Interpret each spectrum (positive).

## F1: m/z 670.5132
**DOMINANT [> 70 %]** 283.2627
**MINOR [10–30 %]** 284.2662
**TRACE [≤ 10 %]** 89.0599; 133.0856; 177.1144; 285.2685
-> [M+NH4]+ of C34H68O11; probably CCCCCCCCCCCCCCCC(=O)OCCOCCOCCOCCOCCOCCOCCOCCOCCO or a near isomer. RT 8.5 min.
Structure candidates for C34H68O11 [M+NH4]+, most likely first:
CCCCCCCCCCCCCCCC(=O)OCCOCCOCCOCCOCCOCCOCCOCCOCCO (71%)
something else (29%)
Assigned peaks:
283.2627: C18H35O2+

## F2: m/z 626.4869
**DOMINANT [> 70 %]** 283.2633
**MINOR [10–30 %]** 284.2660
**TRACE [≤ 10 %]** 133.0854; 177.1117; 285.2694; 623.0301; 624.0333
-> [M+NH4]+ of C32H64O10; probably CCCCCCCCCCCCCCCC(=O)OCCOCCOCCOCCOCCOCCOCCOCCO or a near isomer. RT 8.6 min.
Structure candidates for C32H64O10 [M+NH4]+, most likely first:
CCCCCCCCCCCCCCCC(=O)OCCOCCOCCOCCOCCOCCOCCOCCO (78%)
something else (22%)
Assigned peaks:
283.2633: C18H35O2+

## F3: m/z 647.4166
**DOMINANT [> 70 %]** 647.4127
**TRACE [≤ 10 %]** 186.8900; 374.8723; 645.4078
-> Ion formula C32H64KO10+; adduct and structure open. This ion alone may not settle the call. RT 8.6 min.

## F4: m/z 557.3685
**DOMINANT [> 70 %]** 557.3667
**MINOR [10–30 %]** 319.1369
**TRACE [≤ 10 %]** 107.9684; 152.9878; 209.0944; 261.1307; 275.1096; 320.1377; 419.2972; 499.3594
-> [M+Na]+ of C28H54O9; probably CCCCCCCCCCCCCCCC(=O)OCCOCCOCCOCCOCCOCC(=O)O or a near isomer. RT 8.6 min.
Structure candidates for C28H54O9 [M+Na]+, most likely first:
CCCCCCCCCCCCCCCC(=O)OCCOCCOCCOCCOCCOCC(=O)O (72%)
something else (28%)
Assigned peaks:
419.2972: C22H43O7+ (C6H11NaO2 lost)
557.3667: precursor

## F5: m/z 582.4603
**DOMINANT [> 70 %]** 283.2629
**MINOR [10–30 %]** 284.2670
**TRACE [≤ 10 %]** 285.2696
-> [M+NH4]+ of C30H60O9; probably CCCCCCCCCCCCCCCC(=O)OCCOCCOCCOCCOCCOCCOCCO or a near isomer. Class: Fatty Acyls. RT 8.6 min.
Structure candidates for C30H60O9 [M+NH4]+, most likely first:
CCCCCCCCCCCCCCCC(=O)OCCOCCOCCOCCOCCOCCOCCO (74%)
something else (26%)
Assigned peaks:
283.2629: C18H35O2+

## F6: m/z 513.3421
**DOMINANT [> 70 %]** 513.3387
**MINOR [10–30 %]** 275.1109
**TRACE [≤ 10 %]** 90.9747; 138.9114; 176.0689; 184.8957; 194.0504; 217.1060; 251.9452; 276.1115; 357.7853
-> [M+Na]+ of C26H50O8; probably CCCCCCCCCCCCCCCC(=O)OCCOCCOCCOCCOCC(=O)O or a near isomer. RT 8.6 min.
Structure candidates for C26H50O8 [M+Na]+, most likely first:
CCCCCCCCCCCCCCCC(=O)OCCOCCOCCOCCOCC(=O)O (73%)
something else (27%)

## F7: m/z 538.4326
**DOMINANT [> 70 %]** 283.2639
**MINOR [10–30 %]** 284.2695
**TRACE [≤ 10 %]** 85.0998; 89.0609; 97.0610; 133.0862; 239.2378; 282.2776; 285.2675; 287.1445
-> [M+NH4]+ of C28H56O8; probably CCCCCCCCCCCCCCCC(=O)OCCOCCOCCOCCOCCOCCO or a near isomer. RT 8.7 min.
Structure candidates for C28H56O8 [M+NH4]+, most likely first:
CCCCCCCCCCCCCCCC(=O)OCCOCCOCCOCCOCCOCCO (72%)
something else (28%)
Assigned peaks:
283.2639: C18H35O2+

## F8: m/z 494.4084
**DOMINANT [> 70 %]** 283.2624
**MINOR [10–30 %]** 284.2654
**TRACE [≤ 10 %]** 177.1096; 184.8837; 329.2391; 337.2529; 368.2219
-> Ion formula probably C26H56NO7+. A better scan would help confirm this. Much of the strong signal is not assigned to this ion. RT 8.7 min.

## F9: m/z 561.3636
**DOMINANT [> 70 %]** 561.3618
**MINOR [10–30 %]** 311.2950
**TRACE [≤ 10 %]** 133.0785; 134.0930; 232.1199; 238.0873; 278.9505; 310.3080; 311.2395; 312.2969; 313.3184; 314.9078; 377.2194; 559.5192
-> Formula candidates: C26H55N2NaO7P+ (87% of fragment height). RT 8.9 min.

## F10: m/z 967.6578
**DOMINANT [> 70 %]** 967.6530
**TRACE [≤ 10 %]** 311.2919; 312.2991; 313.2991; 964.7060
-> Ion C48H96NaO17+, likely [M+Na]+ of C48H96O17; structure open. This ion alone may not settle the call. RT 9.0 min.
Assigned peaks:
311.2919: C20H39O2+
967.6530: precursor

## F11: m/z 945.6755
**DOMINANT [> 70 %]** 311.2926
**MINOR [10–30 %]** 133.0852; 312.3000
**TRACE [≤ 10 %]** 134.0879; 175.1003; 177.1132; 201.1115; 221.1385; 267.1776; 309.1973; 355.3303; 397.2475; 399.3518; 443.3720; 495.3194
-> Ion formula probably C48H97O17+. RT 9.0 min.
Assigned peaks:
133.0852: C6H13O3+
177.1132: C8H17O4+
221.1385: C10H21O5+
311.2926: C20H39O2+

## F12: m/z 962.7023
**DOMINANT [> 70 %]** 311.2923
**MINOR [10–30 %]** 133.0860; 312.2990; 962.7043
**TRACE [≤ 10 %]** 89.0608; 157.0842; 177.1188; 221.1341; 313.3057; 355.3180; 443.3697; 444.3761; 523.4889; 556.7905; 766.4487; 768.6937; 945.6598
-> Ion C48H100NO17+, likely [M+NH4]+ of C48H96O17; structure open. RT 9.1 min.
Structure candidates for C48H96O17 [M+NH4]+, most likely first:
CCCCCCCCCCCCCCCCCC(=O)OCCOCCOCCOCCOCCOCCOCCOCCOCCOCCOCCOCCOCCOCCOCCO (in silico) (16%)
something else (84%)
Assigned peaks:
89.0608: C4H9O2+
133.0860: C6H13O3+
157.0842: C8H13O3+
221.1341: C17H17+
311.2923: C20H39O2+
355.3180: C22H43O3+
962.7043: precursor

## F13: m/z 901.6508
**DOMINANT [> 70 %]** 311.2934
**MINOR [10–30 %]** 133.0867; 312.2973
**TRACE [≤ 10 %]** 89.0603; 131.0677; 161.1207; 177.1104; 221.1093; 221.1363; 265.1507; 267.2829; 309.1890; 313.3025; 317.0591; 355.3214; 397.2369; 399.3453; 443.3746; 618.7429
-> Ion formula probably C46H93O16+. RT 9.1 min.
Structure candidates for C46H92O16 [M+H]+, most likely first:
CCCCCCCCCCCCCCCCCC(=O)OCCOCCOCCOCCOCCOCCOCCOCCOCCOCCOCCOCCOCCOCCO (49%)
something else (51%)
Assigned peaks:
89.0603: C4H9O2+
133.0867: C6H13O3+
177.1104: C8H17O4+
311.2934: C20H39O2+

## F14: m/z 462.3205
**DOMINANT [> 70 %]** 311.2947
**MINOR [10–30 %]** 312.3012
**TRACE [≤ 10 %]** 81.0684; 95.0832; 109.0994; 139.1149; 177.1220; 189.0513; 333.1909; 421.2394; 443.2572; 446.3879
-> Ion formula probably C27H44NO5+. RT 9.1 min.
Structure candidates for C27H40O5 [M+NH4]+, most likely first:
CC1CCC2(OC1)OC1CC3C4CCC5CC(O)CCC5(C)C4C(=O)C(=O)C3(C)C1C2C (10%)
Nummularogenin, CC1CCC2(OC1)OC1CC3C4CCC5CC(O)C(=O)CC5(C)C4CC(=O)C3(C)C1C2C (6%)
CC1COC2(OC3CC4C5CCC6CC(O)CCC6(C)C5CC(=O)C4(C)C3C2C)C(=O)C1 (4%)
CC1CCC2(OC1)OC1CC3C4CCC5=CC(O)C(O)CC5(C)C4CC(=O)C3(C)C1C2C (4%)
something else (76%)
Assigned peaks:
81.0684: C6H9+
311.2947: C20H39O2+ (C7H5NO3 lost)

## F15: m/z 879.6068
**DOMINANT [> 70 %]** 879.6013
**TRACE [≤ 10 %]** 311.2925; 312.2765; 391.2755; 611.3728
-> Ion formula probably C44H88NaO15+. This ion alone may not settle the call. RT 9.1 min.
Assigned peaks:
311.2925: C20H39O2+
879.6013: precursor

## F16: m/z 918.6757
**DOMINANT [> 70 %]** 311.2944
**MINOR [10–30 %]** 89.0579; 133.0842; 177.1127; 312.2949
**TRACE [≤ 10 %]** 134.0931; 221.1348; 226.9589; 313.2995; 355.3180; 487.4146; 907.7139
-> [M+NH4]+ of C46H92O16; a weak lead is CCCCCCCCCCCCCCCCCC(=O)OCCOCCOCCOCCOCCOCCOCCOCCOCCOCCOCCOCCOCCOCCO or something close to it. Class: Fatty Acyls. RT 9.1 min.
Structure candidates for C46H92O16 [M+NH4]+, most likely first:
CCCCCCCCCCCCCCCCCC(=O)OCCOCCOCCOCCOCCOCCOCCOCCOCCOCCOCCOCCOCCOCCO (68%)
something else (32%)
Assigned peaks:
89.0579: C4H9O2+
133.0842: C6H13O3+
177.1127: C8H17O4+
221.1348: C17H17+
311.2944: C20H39O2+
355.3180: C22H43O3+
487.4146: C32H55O3+

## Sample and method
Instrument: maXis
This injection: time: 0 h; setting: bioreactor; treatment: Chenodeoxycholic acid
Title: Bile Acid Bioreactor Samples
